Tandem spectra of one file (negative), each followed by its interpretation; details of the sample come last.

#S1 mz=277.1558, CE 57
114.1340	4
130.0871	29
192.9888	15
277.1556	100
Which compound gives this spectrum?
Likely formula C15H22N2O3 ([M-H]-, ion C15H21N2O3-). Class: Carboxylic acids and derivatives. Eluted at 338 s.
Ranked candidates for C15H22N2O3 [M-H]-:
0.06 CC(C)CC(NC(=O)CNCc1ccccc1)C(=O)O (in silico)
0.05 CCC(C)C(NC(=O)Nc1cc(C)ccc1C)C(=O)O
0.03 CCC(C)C(NC(=O)NCc1ccc(C)cc1)C(=O)O
0.86 not listed

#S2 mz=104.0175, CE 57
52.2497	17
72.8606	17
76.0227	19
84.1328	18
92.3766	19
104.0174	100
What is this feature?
Losses from the precursor: CO to 76.0227. Tentative composition C3H6NOS-. A better scan would help confirm this. Eluted at 339 s.

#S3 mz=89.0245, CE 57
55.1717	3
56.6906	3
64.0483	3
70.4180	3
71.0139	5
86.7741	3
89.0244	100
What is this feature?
Losses from the precursor: H2O to 71.0139. The ion is C3H5O3-. A better scan would help confirm this. Eluted at 339 s.

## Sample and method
Organism or sample type: Homo sapiens
Acquired on: Thermo Q Exactive HF hybrid Orbitrap
Sample metadata: treatment: mock infection (DMEM only); time: 4 days; strain: A549; material: A549 cells; genotype: Human
Data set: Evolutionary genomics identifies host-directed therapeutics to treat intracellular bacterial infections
